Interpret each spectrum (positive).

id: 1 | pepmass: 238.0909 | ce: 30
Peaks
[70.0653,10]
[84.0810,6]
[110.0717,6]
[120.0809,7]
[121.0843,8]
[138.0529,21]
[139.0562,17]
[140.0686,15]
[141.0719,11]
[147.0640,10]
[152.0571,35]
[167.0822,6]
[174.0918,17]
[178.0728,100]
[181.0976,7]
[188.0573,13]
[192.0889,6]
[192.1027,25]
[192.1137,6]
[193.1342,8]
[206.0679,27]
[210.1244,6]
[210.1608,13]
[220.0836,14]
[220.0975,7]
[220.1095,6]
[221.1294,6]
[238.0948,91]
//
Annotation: Fragments with one fitting formula: 120.0809 C8H10N+, 110.0717 C5H8N3+, 84.0810 C5H10N+, 70.0653 C4H8N+. Formula: undetermined. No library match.

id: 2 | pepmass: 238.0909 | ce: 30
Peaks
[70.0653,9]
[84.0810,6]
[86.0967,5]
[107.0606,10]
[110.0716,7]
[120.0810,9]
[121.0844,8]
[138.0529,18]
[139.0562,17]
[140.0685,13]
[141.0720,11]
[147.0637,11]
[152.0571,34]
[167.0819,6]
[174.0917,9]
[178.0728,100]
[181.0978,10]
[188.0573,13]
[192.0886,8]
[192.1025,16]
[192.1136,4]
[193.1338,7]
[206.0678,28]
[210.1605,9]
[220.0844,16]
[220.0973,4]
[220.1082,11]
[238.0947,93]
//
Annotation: Best ion formula, uncertain: C11H13N2O4+. What was isolated is the M+1 isotope of that ion.

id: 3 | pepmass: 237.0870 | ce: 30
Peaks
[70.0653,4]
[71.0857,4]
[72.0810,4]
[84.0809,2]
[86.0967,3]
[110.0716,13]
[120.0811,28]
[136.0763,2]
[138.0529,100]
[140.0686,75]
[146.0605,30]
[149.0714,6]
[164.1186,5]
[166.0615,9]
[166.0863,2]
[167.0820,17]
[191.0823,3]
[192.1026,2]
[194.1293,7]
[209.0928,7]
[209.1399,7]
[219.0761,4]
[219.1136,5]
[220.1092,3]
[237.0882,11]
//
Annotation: The ion is C11H13N2O4+. This scan alone may not settle the call.

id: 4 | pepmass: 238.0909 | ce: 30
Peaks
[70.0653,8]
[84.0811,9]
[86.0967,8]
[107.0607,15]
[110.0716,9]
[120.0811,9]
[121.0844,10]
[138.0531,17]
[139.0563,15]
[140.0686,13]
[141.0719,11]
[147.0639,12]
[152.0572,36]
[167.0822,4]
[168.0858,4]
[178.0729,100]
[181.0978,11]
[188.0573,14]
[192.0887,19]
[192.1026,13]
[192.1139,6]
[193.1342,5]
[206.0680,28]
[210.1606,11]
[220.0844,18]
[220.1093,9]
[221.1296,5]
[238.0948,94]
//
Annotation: Best ion formula, uncertain: C11H13N2O4+. What was isolated is the M+1 isotope of that ion.

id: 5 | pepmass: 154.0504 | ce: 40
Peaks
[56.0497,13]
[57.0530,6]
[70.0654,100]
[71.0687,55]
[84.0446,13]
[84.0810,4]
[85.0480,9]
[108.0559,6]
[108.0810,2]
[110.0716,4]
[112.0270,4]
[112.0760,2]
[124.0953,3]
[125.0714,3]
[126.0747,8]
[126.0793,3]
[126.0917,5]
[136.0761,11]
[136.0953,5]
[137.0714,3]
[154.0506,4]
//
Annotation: Best ion formula, uncertain: C7H8NO3+. (p = 0.74).
Assigned peaks: 56.0497: C3H6N+ loss of C4H2O3; 70.0654: C4H8N+ loss of C3O3; 84.0446: C4H6NO+ loss of C3H2O2; 154.0506: precursor

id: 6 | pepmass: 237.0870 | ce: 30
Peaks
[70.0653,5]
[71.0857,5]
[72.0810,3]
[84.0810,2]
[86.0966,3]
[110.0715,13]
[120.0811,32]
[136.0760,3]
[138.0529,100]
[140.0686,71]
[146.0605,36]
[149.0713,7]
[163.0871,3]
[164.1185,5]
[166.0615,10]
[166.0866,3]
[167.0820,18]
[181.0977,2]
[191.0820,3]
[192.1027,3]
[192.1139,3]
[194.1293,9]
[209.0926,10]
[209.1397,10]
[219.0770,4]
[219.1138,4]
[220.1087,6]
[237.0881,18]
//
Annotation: The ion is C11H13N2O4+. This scan alone may not settle the call.

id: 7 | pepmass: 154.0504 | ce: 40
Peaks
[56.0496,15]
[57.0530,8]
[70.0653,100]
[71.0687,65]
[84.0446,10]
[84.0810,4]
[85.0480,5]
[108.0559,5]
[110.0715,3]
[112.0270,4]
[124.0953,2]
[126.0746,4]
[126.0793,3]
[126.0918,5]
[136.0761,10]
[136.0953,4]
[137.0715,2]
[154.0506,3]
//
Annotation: Best ion formula, uncertain: C7H8NO3+. (p = 0.74).
Assigned peaks: 56.0496: C3H6N+ loss of C4H2O3; 70.0653: C4H8N+ loss of C3O3; 84.0446: C4H6NO+ loss of C3H2O2; 154.0506: precursor

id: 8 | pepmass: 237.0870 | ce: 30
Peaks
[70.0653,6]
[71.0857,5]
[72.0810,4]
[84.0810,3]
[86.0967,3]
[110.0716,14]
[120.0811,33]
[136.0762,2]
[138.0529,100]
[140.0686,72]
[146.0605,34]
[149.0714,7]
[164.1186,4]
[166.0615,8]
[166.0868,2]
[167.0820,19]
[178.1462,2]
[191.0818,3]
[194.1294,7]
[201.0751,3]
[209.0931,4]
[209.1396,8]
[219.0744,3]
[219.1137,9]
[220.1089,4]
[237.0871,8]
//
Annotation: The ion is C11H13N2O4+. This scan alone may not settle the call.

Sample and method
Species: Bacteroides uniformis
Instrument: Thermo Orbitrap Exploris 480
Strain: strain C3
Medium: tryptic soy broth
Material: culture supernatant
Run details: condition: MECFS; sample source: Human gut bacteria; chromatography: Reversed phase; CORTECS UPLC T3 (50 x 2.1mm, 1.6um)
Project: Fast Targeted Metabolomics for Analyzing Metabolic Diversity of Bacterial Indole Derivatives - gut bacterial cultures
